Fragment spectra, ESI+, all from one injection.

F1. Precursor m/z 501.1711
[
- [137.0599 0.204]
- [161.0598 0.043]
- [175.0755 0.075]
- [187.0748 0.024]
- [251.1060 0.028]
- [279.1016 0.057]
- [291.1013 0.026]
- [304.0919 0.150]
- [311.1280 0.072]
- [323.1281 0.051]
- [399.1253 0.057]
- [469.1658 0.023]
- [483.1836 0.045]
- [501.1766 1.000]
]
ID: Tentative formulas, best first: C21H29N2O12+ (83% of fragment height). Under C21H29N2O12+: fragments: 399.1253 C13H23N2O12+, 323.1281 C20H19O4+, 311.1280 C19H19O4+, 291.1013 C19H15O3+, 279.1016 C18H15O3+, 251.1060 C17H15O2+, 187.0748 C12H11O2+, 175.0755 C11H11O2+, 161.0598 C10H9O2+, 137.0599 C8H9O2+. RT 4.5 min.

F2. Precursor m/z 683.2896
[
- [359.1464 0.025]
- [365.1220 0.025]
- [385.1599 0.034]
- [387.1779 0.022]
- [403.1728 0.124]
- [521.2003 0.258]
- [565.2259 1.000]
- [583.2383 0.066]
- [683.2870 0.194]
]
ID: Ion formula probably C31H48NaO15+. Another ion of the same compound would help confirm this. Confidence 0.83. RT 4.5 min.
Peak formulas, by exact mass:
  683.2870 C31H48NaO15+ precursor
  521.2003 C24H34NaO11+
  403.1728 C20H28NaO7+

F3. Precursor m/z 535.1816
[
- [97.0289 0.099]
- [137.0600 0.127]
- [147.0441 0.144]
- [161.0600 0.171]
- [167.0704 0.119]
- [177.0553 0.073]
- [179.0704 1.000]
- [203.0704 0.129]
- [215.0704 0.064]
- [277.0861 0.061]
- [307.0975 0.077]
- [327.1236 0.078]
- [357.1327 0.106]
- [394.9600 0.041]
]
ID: Likely formula C26H30O12 ([M+H]+, ion C26H31O12+). Confidence 0.84. RT 4.4 min.
Peak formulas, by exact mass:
  357.1327 C20H21O6+
  327.1236 C19H19O5+
  307.0975 C19H15O4+
  277.0861 C18H13O3+
  215.0704 C13H11O3+
  203.0704 C12H11O3+
  179.0704 C10H11O3+
  177.0553 C10H9O3+
  167.0704 C9H11O3+
  161.0600 C10H9O2+
  147.0441 C9H7O2+
  137.0600 C8H9O2+
  97.0289 C5H5O2+

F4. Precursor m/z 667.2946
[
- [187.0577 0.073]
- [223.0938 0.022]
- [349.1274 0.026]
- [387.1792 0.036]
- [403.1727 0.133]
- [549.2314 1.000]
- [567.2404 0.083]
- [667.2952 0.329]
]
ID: Likely formula C31H48O14 ([M+Na]+, ion C31H48NaO14+). Confidence 0.80. RT 4.4 min.
Peak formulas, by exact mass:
  667.2952 C31H48NaO14+ precursor
  567.2404 C26H40NaO12+
  403.1727 C20H28NaO7+
  187.0577 C6H12NaO5+

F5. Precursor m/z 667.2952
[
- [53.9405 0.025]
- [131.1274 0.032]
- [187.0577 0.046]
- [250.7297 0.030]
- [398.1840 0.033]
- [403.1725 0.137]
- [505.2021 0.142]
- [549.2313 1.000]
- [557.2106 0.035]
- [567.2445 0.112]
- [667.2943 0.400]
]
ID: Likely formula C31H48O14 ([M+Na]+, ion C31H48NaO14+). Confidence 0.80. RT 4.5 min.
Peak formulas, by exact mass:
  667.2943 C31H48NaO14+ precursor
  403.1725 C20H28NaO7+
  187.0577 C6H12NaO5+

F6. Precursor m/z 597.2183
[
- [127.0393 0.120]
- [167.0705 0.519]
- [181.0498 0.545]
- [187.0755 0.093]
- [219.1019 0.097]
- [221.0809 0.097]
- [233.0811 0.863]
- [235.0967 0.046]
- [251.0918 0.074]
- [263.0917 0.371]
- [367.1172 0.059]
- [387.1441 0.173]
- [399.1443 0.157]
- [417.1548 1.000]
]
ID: [M+H]+ of C28H36O14; a weak lead is COc1cc(C(=O)C2COC(c3cc(OC)c(OC4OC(CO)C(O)C(O)C4O)c(OC)c3)C2CO)cc(OC)c1O or something close to it. Confidence 0.52. RT 4.4 min.
Peak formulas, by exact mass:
  417.1548 C22H25O8+
  399.1443 C22H23O7+
  387.1441 C21H23O7+
  263.0917 C14H15O5+
  251.0918 C13H15O5+
  235.0967 C13H15O4+
  233.0811 C13H13O4+
  221.0809 C12H13O4+
  219.1019 C13H15O3+
  187.0755 C12H11O2+
  181.0498 C9H9O4+
  167.0705 C9H11O3+
  127.0393 C6H7O3+

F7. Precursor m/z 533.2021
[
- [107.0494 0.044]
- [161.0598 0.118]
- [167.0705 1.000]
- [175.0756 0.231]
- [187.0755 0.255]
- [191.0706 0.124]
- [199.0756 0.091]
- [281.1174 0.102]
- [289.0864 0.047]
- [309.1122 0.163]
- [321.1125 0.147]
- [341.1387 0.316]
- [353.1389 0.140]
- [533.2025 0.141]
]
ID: [M+H-H2O]+ of C27H34O12; a weak lead is COc1cc(C2Oc3c(OC)cc(C=CCO)cc3C2COC2OC(CO)C(O)C(O)C2O)cc(OC)c1O or something close to it. Confidence 0.52. RT 4.4 min.
Peak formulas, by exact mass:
  533.2025 C27H33O11+ precursor
  353.1389 C21H21O5+
  341.1387 C20H21O5+
  321.1125 C20H17O4+
  309.1122 C19H17O4+
  289.0864 C19H13O3+
  281.1174 C18H17O3+
  199.0756 C13H11O2+
  191.0706 C11H11O3+
  187.0755 C12H11O2+
  175.0756 C11H11O2+
  167.0705 C9H11O3+
  161.0598 C10H9O2+
  107.0494 C7H7O+

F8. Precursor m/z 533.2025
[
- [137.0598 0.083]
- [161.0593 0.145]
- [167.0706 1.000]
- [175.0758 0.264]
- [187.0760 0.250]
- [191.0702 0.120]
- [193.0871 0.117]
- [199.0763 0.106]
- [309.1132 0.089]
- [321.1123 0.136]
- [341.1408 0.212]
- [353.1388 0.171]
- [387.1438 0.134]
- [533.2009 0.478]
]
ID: [M+H-H2O]+ of C27H34O12; a weak lead is COc1cc(C2Oc3c(OC)cc(C=CCO)cc3C2COC2OC(CO)C(O)C(O)C2O)cc(OC)c1O or something close to it. Class: 2-arylbenzofuran flavonoids. Confidence 0.51. RT 4.4 min.
Peak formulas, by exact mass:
  533.2009 C27H33O11+ precursor
  387.1438 C21H23O7+
  353.1388 C21H21O5+
  321.1123 C20H17O4+
  309.1132 C19H17O4+
  199.0763 C13H11O2+
  193.0871 C11H13O3+
  191.0702 C11H11O3+
  187.0760 C12H11O2+
  175.0758 C11H11O2+
  167.0706 C9H11O3+
  161.0593 C10H9O2+
  137.0598 C8H9O2+

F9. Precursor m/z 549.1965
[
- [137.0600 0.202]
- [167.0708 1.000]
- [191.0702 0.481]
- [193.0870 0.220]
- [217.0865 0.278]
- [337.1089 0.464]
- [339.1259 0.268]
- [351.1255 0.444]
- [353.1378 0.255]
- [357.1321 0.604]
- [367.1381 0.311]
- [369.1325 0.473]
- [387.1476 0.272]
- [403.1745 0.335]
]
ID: Likely formula C27H32O12 ([M+H]+, ion C27H33O12+). Class: 2-arylbenzofuran flavonoids. Confidence 0.74. RT 4.4 min.
Peak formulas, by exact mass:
  403.1745 C22H27O7+
  369.1325 C21H21O6+
  367.1381 C18H23O8+
  357.1321 C20H21O6+
  353.1378 C21H21O5+
  337.1089 C20H17O5+
  217.0865 C13H13O3+
  193.0870 C11H13O3+
  191.0702 C11H11O3+
  167.0708 C9H11O3+
  137.0600 C8H9O2+
Ranked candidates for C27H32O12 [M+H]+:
  14% COc1cc(C2Oc3c(OC)cc(C=CC=O)cc3C2COC2OC(CO)C(O)C(O)C2O)cc(OC)c1O
  86% not listed

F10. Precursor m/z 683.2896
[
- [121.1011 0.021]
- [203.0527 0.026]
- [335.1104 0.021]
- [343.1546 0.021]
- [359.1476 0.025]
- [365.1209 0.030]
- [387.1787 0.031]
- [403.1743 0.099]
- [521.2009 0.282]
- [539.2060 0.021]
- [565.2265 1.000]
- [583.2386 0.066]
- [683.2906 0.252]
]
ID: Ion formula probably C31H48NaO15+. Another ion of the same compound would help confirm this. Confidence 0.76. RT 4.5 min.
Peak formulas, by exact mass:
  683.2906 C31H48NaO15+ precursor
  521.2009 C24H34NaO11+

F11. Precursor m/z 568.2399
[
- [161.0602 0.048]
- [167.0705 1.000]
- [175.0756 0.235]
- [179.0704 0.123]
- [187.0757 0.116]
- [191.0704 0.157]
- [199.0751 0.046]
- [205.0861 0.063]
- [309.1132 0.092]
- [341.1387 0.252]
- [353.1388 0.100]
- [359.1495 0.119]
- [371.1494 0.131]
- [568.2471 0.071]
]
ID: [M+NH4]+ of C27H34O12; a weak lead is Scorzonoside, COc1cc(C2Oc3c(OC)cc(C=CCO)cc3C2CO)cc(OC)c1OC1OC(CO)C(O)C(O)C1O or something close to it. Confidence 0.52. RT 4.4 min.
Peak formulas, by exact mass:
  371.1494 C21H23O6+
  359.1495 C20H23O6+
  341.1387 C20H21O5+
  309.1132 C19H17O4+
  205.0861 C12H13O3+
  199.0751 C13H11O2+
  191.0704 C11H11O3+
  187.0757 C12H11O2+
  179.0704 C10H11O3+
  175.0756 C11H11O2+
  167.0705 C9H11O3+
  161.0602 C10H9O2+
Ranked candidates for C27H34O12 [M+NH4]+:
  13% Scorzonoside, COc1cc(C2Oc3c(OC)cc(C=CCO)cc3C2CO)cc(OC)c1OC1OC(CO)C(O)C(O)C1O
  4% COc1cc(C2Oc3c(OC)cc(C=CCO)cc3C2COC2OC(CO)C(O)C(O)C2O)cc(OC)c1O
  83% not listed

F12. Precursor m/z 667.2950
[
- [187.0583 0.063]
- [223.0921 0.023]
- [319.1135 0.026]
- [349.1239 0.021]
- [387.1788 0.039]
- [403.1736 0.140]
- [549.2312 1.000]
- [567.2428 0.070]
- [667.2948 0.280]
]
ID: Likely formula C31H48O14 ([M+Na]+, ion C31H48NaO14+). Confidence 0.81. RT 4.4 min.
Peak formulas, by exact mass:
  667.2948 C31H48NaO14+ precursor
  187.0583 C6H12NaO5+

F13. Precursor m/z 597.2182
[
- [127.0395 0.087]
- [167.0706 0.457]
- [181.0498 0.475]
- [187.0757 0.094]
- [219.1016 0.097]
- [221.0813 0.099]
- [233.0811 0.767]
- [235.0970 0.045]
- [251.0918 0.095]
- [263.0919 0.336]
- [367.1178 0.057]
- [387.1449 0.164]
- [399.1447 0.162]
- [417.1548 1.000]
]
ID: [M+H]+ of C28H36O14; a weak lead is COc1cc(C(=O)C2COC(c3cc(OC)c(OC4OC(CO)C(O)C(O)C4O)c(OC)c3)C2CO)cc(OC)c1O or something close to it. Confidence 0.52. RT 4.4 min.
Peak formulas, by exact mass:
  417.1548 C22H25O8+
  399.1447 C22H23O7+
  387.1449 C21H23O7+
  263.0919 C14H15O5+
  251.0918 C13H15O5+
  235.0970 C13H15O4+
  233.0811 C13H13O4+
  221.0813 C12H13O4+
  219.1016 C13H15O3+
  187.0757 C12H11O2+
  181.0498 C9H9O4+
  167.0706 C9H11O3+
  127.0395 C6H7O3+

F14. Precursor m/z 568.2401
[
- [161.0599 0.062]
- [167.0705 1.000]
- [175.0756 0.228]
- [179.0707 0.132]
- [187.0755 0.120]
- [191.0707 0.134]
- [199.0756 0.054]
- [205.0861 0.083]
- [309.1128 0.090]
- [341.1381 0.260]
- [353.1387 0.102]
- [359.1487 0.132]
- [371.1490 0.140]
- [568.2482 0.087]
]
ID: [M+NH4]+ of C27H34O12; a weak lead is Scorzonoside, COc1cc(C2Oc3c(OC)cc(C=CCO)cc3C2CO)cc(OC)c1OC1OC(CO)C(O)C(O)C1O or something close to it. Confidence 0.52. RT 4.4 min.
Peak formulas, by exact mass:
  371.1490 C21H23O6+
  359.1487 C20H23O6+
  341.1381 C20H21O5+
  309.1128 C19H17O4+
  205.0861 C12H13O3+
  199.0756 C13H11O2+
  191.0707 C11H11O3+
  187.0755 C12H11O2+
  179.0707 C10H11O3+
  175.0756 C11H11O2+
  167.0705 C9H11O3+
  161.0599 C10H9O2+
Ranked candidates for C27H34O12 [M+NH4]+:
  13% Scorzonoside, COc1cc(C2Oc3c(OC)cc(C=CCO)cc3C2CO)cc(OC)c1OC1OC(CO)C(O)C(O)C1O
  4% COc1cc(C2Oc3c(OC)cc(C=CCO)cc3C2COC2OC(CO)C(O)C(O)C2O)cc(OC)c1O
  83% not listed

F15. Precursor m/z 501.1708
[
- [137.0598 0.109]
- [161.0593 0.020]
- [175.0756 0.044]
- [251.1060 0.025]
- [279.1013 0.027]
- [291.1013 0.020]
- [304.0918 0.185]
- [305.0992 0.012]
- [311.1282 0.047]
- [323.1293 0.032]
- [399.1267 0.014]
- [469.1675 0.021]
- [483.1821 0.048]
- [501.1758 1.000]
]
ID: Tentative formulas, best first: C21H29N2O12+ (80% of fragment height). RT 4.5 min.

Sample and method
Species: Penstemon hirsutus
Instrument: Orbitrap Fusion
Setting: botanical garden, adult live plants
Material: stem
Dataset: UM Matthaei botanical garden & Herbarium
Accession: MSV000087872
